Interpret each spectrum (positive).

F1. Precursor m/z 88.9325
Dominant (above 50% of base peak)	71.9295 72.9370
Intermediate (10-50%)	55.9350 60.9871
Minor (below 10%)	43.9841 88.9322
Reads as inorganic or metal-containing ion. (p = 0.80).

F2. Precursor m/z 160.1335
Dominant (above 50% of base peak)	55.0546 [C4H7+ (loss of C4H11NO2)] 114.1273 [C7H16N+ (loss of CH2O2)]
Intermediate (10-50%)	43.0546 [C3H7+ (loss of C5H11NO2)] 51.9402 96.9367
Minor (below 10%)	44.0501 [C2H6N+ (loss of C6H12O2)] 53.9470 97.1024 97.9375 99.9637
Best ion formula, uncertain: C8H18NO2+. The call may need more than this one scan. (p = 0.69).

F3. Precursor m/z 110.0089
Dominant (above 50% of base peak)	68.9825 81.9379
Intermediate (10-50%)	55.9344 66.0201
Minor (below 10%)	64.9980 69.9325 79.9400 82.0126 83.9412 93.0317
Reads as inorganic or metal-containing ion. (p = 0.80).

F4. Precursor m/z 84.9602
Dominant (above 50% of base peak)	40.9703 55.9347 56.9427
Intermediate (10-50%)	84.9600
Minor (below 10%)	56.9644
Reads as inorganic or metal-containing ion. (p = 0.80).

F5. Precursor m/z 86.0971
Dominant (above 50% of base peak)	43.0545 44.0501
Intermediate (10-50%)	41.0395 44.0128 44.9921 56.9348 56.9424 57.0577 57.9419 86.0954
Losses from the precursor: C3H6 to 44.0501, C2H7N to 41.0395. Fragments with one fitting formula: 43.0545 C3H7+. Formula: undetermined. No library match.

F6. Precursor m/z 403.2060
Dominant (above 50% of base peak)	403.2046 [C14H27N8O6+ (precursor)]
Intermediate (10-50%)	158.0924 [C6H12N3O2+] 175.1190 [C6H15N4O2+] 386.1775 [C14H24N7O6+ (loss of NH3)]
Minor (below 10%)	70.0657 [C4H8N+] 87.0555 [C3H7N2O+] 229.0930 [C8H13N4O4+ (loss of C6H14N4O2)] 272.1349 [C10H18N5O4+ (loss of C4H9N3O2)] 352.1251 369.1525
[M+H]+ of C14H26N8O6; a weak lead is Asn-Asn-Arg, NC(=O)CC(N)C(=O)NC(CC(N)=O)C(=O)NC(CCCN=C(N)N)C(=O)O or something close to it. Class: Polypeptides. (p = 0.59).
Possible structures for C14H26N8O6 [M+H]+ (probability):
  Asn-Asn-Arg, NC(=O)CC(N)C(=O)NC(CC(N)=O)C(=O)NC(CCCN=C(N)N)C(=O)O (0.59)
  something else (0.41)

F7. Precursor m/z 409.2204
Dominant (above 50% of base peak)	225.0986 [C9H13N4O3+ (loss of C9H16N2O2)] 296.1351 [C12H18N5O4+ (loss of C6H11NO)]
Intermediate (10-50%)	278.1252 [C12H16N5O3+ (loss of C6H13NO2)]
Minor (below 10%)	110.0710 [C5H8N3+] 197.1028 [C8H13N4O2+] 208.0717 [C9H10N3O3+] 297.1385 350.1804
Best ion formula, uncertain: C18H29N6O5+. (p = 0.54).

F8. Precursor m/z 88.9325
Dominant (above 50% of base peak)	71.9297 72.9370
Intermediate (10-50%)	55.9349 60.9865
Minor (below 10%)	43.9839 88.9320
Reads as inorganic or metal-containing ion. (p = 0.80).

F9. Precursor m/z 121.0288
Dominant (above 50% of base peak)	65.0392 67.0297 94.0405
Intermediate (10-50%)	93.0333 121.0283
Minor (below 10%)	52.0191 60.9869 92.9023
Ion formula C7H5O2+; adduct and structure open.

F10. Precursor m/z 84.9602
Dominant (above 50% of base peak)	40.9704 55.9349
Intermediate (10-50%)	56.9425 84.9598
Reads as inorganic or metal-containing ion. (p = 0.80).

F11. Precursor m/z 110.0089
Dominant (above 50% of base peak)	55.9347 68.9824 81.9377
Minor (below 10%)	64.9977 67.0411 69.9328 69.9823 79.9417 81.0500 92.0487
Reads as inorganic or metal-containing ion. (p = 0.80).

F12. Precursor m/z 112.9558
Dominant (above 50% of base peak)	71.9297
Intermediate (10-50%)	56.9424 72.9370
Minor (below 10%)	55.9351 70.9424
Reads as inorganic or metal-containing ion. (p = 0.80).

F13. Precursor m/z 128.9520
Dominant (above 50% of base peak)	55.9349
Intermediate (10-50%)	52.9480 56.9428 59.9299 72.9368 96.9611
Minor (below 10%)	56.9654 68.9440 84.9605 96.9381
Reads as inorganic or metal-containing ion. (p = 0.80).

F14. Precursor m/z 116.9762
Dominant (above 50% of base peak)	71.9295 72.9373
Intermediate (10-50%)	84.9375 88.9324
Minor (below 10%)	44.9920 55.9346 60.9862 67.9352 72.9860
Reads as inorganic or metal-containing ion. (p = 0.80).

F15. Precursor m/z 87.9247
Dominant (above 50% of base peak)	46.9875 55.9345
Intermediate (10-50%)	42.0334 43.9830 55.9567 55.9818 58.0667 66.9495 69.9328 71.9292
Reads as inorganic or metal-containing ion. (p = 0.80).

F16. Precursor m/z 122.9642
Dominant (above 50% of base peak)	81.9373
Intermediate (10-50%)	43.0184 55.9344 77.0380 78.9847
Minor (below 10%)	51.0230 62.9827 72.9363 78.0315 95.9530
Reads as inorganic or metal-containing ion. (p = 0.80).

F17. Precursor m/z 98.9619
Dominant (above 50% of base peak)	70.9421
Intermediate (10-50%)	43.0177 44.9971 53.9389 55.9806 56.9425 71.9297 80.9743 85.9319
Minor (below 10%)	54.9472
Reads as inorganic or metal-containing ion. (p = 0.80).

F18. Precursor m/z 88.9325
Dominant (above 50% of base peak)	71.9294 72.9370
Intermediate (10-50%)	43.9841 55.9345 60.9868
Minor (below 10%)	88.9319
Reads as inorganic or metal-containing ion. (p = 0.80).

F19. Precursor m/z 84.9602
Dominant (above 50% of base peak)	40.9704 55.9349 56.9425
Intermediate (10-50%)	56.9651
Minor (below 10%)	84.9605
Reads as inorganic or metal-containing ion. (p = 0.80).

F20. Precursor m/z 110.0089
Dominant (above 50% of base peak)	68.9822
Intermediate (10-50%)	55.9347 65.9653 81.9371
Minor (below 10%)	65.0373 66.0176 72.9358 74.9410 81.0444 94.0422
Reads as inorganic or metal-containing ion. (p = 0.80).

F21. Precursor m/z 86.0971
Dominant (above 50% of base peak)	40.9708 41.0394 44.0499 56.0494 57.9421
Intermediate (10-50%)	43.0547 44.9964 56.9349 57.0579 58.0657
Losses from the precursor: C2H4 to 58.0657, C3H6 to 44.0499, C2H7N to 41.0394. Fragments with one fitting formula: 56.0494 C3H6N+, 44.0499 C2H6N+. Formula: undetermined. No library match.

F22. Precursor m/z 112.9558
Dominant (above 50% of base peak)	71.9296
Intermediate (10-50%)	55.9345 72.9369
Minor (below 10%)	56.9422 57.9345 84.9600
Reads as inorganic or metal-containing ion. (p = 0.80).

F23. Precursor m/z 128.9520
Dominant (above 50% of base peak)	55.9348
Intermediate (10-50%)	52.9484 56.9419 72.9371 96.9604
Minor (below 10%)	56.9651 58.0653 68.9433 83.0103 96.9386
Reads as inorganic or metal-containing ion. (p = 0.80).

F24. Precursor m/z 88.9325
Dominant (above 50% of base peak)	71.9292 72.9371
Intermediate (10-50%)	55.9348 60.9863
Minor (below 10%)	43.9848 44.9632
Reads as inorganic or metal-containing ion. (p = 0.80).

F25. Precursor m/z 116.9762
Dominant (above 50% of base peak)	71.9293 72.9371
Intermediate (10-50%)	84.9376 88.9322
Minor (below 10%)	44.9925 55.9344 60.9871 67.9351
Reads as inorganic or metal-containing ion. (p = 0.80).

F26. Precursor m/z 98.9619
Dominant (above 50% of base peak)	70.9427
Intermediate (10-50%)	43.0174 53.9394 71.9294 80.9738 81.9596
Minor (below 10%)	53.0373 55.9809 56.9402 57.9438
Reads as inorganic or metal-containing ion. (p = 0.80).

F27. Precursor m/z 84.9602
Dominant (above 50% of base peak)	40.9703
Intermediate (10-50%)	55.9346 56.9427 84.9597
Reads as inorganic or metal-containing ion. (p = 0.80).

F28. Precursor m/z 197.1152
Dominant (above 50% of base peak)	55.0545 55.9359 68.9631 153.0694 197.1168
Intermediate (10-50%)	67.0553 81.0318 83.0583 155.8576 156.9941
Fragments with one fitting formula: 55.0545 C4H7+. Formula: undetermined. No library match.

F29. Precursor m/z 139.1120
Dominant (above 50% of base peak)	69.0336 [C4H5O+ (loss of C5H10)]
Intermediate (10-50%)	41.0388 [C3H5+ (loss of C6H10O)] 43.0181 [C2H3O+ (loss of C7H12)] 43.0547 [C3H7+ (loss of C6H8O)] 79.0540 [C6H7+ (loss of C3H8O)] 97.0648 [C6H9O+ (loss of C3H6)]
Minor (below 10%)	55.0542 [C4H7+ (loss of C5H8O)] 105.0702 [C8H9+ (loss of CH6O)] 120.9522 139.1115 [C9H15O+ (precursor)]
Likely Isophorone, CC1=CC(=O)CC(C)(C)C1 (C9H14O, [M+H]+). Class: Organooxygen compounds. (p = 0.73).
Possible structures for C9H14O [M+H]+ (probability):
  Isophorone, CC1=CC(=O)CC(C)(C)C1 (0.73)
  3,4,5-trimethylcyclohex-2-en-1-one, CC1=CC(=O)CC(C)C1C (0.10)
  4-ethyl-3,4-dimethylcyclopent-2-en-1-one, CCC1(C)CC(=O)C=C1C (0.04)
  3,5,6-trimethylcyclohex-2-en-1-one, CC1=CC(=O)C(C)C(C)C1 (0.03)
  something else (0.10)

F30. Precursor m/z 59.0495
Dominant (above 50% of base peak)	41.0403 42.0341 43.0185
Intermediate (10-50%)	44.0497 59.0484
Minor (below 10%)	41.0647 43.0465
Best ion formula, uncertain: C3H7O+. The call may need more than this one scan.

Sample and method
Sample origin: Homo sapiens
Mass spectrometer: 6545 Q-TOF LC/MS
Sample: dose: 05 uL injection
Study: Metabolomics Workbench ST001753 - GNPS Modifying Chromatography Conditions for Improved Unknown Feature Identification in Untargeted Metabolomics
